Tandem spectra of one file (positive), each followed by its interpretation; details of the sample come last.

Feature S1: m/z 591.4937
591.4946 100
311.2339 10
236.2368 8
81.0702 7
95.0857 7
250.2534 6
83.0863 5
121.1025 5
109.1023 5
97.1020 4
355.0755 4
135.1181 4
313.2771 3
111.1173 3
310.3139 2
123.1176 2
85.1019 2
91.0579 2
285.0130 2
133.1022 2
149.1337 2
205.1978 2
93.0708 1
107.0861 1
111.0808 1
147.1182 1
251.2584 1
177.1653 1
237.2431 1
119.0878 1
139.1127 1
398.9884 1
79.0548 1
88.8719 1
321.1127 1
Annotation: Best ion formula, uncertain: C35H68NaO5+. A better scan would help confirm this. Elutes at 579 s.

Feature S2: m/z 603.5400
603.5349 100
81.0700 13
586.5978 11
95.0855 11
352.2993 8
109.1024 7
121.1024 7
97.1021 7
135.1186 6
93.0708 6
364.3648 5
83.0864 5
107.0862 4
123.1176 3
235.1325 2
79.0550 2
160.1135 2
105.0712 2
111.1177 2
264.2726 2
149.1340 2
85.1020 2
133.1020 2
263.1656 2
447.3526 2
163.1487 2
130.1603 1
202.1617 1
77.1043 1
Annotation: Small ions: 163.1487 C12H19+, 133.1020 C10H13+, 111.1177 C8H15+, 107.0862 C8H11+, 97.1021 C7H13+, 95.0855 C7H11+, 93.0708 C7H9+, 85.1020 C6H13+, 83.0864 C6H11+, 81.0700 C6H9+, 79.0550 C6H7+. Elutes at 579 s.

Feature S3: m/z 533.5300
97.1012 100 C7H13+
83.0857 85 C6H11+
81.0700 54 C6H9+
95.0856 54 C7H11+
237.2213 52 C16H29O+
219.2111 51 C16H27+
135.1168 44
111.1168 43 C8H15+
121.1011 37
109.1012 36 C8H13+
149.1326 35 C11H17+
107.0855 28 C8H11+
123.1169 26
447.3464 23
85.1012 23 C6H13+
139.1115 21 C9H15O+
163.1483 20 C12H19+
93.0697 19 C7H9+
111.0805 18 C7H11O+
153.1274 17 C10H17O+
125.0961 17 C8H13O+
191.1794 16 C14H23+
97.0648 16 C6H9O+
167.1434 16 C11H19O+
125.1322 15 C9H17+
255.2323 14 C16H31O2+
238.2283 11
209.1935 11
177.1660 10
220.2171 10
137.1339 10
115.0764 9 C6H11O2+
181.1611 9
79.0551 8 C6H7+
487.8169 8
147.1188 8
Annotation: Ion C36H69O2+, likely [M+H]+ of C36H68O2; structure open. Likely class: Fatty Acyls. Elutes at 579 s.
Possible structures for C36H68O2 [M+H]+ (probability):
- [(Z)-icos-8-enyl] (Z)-hexadec-6-enoate, CCCCCCCCCC=CCCCCC(=O)OCCCCCCCC=CCCCCCCCCCCC: 44%
- not listed: 56%

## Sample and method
Listed for the study as a whole: Homo sapiens, Propionibacterium acnes
Acquired on: Q Exactive
Preparation in this study: Hair follicle extracts analysed by LC-MS/MS on a Q Exactive (untargeted); targeted detection on a triple quadrupole.
Study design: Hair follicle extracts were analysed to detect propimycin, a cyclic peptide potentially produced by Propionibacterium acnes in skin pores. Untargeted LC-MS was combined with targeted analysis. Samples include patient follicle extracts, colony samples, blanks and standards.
Study: hair follicles propimycin detection
